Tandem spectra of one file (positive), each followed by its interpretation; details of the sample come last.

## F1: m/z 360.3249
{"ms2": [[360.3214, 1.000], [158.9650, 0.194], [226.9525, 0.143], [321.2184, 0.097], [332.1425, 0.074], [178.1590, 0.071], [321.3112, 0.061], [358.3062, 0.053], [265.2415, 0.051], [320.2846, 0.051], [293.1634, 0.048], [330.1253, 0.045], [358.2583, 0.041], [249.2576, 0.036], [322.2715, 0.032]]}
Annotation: Ion formula probably C22H43NNaO+. Another ion of the same compound would help confirm this. It comes off at 13.1 min.

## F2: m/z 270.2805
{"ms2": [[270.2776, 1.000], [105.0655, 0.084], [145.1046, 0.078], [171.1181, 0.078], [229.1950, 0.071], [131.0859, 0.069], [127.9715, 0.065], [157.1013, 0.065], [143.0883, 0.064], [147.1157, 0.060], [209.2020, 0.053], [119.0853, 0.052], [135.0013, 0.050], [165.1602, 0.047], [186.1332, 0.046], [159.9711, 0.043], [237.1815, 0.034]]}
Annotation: Ion formula probably C17H36NO+. This scan alone may not settle the call. It comes off at 13.0 min.

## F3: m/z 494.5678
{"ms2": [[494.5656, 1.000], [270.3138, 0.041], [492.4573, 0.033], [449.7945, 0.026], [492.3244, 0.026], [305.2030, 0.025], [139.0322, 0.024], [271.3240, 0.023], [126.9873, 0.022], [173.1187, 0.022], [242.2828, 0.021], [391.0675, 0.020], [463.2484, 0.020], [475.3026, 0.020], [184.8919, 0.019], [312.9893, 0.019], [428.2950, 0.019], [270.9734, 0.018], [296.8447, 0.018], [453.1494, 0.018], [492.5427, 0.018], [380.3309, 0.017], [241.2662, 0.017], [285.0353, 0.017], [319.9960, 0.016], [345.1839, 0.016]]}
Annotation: Ion formula probably C34H72N+. It comes off at 12.8 min.

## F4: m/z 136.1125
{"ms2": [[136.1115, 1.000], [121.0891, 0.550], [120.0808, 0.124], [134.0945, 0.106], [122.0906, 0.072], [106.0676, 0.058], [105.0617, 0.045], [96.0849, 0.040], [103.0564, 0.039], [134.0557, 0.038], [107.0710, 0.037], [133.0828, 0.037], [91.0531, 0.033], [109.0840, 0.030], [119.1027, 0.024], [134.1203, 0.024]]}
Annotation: The ion is C9H14N+. This scan alone may not settle the call. (p = 0.98). It comes off at 12.7 min.
Peak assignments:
- 91.0531: C7H7+ (C2H7N lost)
- 120.0808: C8H10N+ (CH4 lost)
- 136.1115: C9H14N+ (precursor)

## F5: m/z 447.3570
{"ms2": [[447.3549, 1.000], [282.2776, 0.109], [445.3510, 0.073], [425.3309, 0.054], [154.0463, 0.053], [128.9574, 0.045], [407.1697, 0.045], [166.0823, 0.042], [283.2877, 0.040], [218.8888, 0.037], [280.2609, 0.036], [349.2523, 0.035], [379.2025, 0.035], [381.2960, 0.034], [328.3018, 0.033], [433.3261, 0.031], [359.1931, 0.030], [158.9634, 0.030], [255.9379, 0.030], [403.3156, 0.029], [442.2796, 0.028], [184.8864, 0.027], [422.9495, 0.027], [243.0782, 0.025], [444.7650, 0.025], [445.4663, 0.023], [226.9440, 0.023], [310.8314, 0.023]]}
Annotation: Ion formula probably C25H48N2NaO3+. Another ion of the same compound would help confirm this. It comes off at 12.7 min.

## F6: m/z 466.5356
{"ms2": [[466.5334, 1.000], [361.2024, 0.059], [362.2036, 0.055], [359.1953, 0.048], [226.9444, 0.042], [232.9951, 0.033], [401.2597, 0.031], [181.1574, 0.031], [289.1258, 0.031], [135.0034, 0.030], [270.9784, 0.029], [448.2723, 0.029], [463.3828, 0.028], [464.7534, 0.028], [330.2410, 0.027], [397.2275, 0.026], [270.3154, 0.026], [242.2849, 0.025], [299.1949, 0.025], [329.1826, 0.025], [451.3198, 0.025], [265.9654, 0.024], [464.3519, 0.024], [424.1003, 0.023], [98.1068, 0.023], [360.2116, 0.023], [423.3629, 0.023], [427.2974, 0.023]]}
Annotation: Ion formula probably C32H68N+. This scan alone may not settle the call. It comes off at 13.2 min.

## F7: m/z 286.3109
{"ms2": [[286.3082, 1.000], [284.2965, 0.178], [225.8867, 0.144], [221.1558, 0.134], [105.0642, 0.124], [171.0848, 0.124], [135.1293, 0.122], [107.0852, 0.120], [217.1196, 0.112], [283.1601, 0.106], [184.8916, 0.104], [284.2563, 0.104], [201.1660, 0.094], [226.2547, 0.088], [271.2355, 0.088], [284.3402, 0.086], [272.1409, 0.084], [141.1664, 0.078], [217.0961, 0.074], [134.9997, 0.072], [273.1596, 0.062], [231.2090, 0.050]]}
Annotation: Ion formula probably C18H40NO+. This scan alone may not settle the call. It comes off at 12.8 min.

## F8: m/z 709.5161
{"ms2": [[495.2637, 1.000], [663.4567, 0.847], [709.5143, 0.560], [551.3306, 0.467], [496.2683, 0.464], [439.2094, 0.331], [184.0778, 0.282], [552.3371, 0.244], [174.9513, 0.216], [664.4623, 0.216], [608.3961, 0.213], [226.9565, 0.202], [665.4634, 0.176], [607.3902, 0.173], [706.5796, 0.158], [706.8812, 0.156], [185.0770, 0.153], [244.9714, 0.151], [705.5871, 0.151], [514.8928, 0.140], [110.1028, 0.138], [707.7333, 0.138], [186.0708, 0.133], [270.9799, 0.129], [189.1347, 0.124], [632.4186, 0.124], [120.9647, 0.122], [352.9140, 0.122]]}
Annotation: Ion formula probably C39H75NaO7P+. Another ion of the same compound would help confirm this. Some main peaks are unassigned, so the spectrum may be mixed. It comes off at 13.2 min.

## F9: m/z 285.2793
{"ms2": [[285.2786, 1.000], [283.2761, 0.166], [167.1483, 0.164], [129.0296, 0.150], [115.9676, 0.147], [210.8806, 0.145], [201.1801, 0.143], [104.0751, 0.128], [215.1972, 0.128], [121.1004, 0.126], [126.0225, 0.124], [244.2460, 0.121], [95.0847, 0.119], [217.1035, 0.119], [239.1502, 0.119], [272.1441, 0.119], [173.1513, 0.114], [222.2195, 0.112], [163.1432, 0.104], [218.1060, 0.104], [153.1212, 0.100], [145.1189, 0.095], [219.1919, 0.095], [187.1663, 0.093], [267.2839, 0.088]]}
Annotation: Ion formula probably C18H37O2+. This scan alone may not settle the call. Some main peaks are unassigned, so the spectrum may be mixed. It comes off at 13.0 min.

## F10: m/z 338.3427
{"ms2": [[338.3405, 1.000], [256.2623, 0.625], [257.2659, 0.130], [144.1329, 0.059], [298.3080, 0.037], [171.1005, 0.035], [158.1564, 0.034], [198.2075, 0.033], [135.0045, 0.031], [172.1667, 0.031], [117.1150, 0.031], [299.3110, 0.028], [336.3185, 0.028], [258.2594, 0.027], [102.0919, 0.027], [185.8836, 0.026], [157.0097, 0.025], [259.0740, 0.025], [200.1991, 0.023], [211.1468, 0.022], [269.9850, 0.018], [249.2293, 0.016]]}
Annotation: Ion C22H44NO+, likely [M+H]+ of C22H43NO; structure open. This scan alone may not settle the call. (p = 0.75). It comes off at 13.1 min.
Peak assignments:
- 102.0919: C5H12NO+
- 256.2623: C16H34NO+ (C6H10 lost)
- 298.3080: C19H40NO+ (C3H4 lost)
- 338.3405: C22H44NO+ (precursor)

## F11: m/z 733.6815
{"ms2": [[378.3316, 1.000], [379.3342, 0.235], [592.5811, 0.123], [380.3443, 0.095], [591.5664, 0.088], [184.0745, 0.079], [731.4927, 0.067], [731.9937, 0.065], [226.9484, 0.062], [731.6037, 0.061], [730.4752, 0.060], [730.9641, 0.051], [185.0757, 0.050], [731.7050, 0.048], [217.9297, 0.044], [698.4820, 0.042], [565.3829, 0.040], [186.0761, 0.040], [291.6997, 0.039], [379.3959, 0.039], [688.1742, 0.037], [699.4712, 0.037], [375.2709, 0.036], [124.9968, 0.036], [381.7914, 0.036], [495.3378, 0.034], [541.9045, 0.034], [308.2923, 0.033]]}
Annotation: Ion formula probably C44H90N2NaO4+. This scan alone may not settle the call. (p = 0.83). It comes off at 12.9 min.
Peak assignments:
- 592.5811: C42H74N+

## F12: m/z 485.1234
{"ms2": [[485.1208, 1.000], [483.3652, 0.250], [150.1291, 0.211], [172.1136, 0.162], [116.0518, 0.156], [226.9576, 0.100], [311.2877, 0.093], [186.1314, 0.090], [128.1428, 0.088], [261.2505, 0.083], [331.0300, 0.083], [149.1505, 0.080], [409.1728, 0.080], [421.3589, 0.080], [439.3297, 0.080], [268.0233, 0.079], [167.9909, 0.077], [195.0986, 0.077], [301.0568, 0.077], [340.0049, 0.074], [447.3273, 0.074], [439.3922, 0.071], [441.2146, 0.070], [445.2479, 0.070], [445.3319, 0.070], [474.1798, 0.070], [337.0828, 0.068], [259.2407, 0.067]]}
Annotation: Fragments with one fitting formula: 150.1291 C10H16N+, 128.1428 C8H18N+. It comes off at 13.1 min.

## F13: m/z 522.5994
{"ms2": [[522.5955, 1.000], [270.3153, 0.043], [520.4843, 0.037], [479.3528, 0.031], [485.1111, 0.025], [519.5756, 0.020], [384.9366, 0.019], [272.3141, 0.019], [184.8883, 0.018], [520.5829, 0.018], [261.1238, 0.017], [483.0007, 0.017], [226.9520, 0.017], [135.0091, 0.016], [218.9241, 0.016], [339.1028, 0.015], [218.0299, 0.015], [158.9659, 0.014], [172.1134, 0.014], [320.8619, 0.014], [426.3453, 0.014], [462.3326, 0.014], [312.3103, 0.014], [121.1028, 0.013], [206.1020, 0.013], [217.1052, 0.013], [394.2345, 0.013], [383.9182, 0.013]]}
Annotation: Ion formula probably C36H76N+. It comes off at 13.1 min.

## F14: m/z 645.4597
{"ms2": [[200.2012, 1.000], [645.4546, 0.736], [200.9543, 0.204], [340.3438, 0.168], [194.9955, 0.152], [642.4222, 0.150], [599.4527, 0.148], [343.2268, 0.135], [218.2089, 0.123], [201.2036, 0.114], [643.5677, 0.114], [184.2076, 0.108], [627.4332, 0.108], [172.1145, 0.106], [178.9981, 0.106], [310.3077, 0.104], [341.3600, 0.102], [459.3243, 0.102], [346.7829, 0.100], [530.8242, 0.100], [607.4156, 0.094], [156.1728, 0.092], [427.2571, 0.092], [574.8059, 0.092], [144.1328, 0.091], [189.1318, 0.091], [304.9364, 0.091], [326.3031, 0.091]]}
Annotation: Neutral losses: CH2O2 to 599.4527. Fragments with one fitting formula: 156.1728 C10H22N+. It comes off at 12.9 min.

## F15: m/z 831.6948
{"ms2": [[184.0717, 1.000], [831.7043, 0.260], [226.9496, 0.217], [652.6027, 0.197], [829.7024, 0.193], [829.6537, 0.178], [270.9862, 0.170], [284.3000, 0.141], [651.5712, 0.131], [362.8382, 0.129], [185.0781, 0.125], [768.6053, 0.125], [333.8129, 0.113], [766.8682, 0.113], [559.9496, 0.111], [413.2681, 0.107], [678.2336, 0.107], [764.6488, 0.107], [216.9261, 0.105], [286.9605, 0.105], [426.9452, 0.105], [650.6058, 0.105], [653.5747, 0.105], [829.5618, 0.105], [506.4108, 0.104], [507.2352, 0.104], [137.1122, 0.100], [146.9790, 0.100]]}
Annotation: Ion formula probably C47H96N2O7P+. This scan alone may not settle the call. It comes off at 12.8 min.

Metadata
Organism: Streptococcus gordonii
Mass spectrometer: maXis
Preparation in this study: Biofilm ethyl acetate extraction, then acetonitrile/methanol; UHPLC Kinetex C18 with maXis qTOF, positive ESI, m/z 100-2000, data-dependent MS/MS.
This injection: material: biofilm extract
Dataset: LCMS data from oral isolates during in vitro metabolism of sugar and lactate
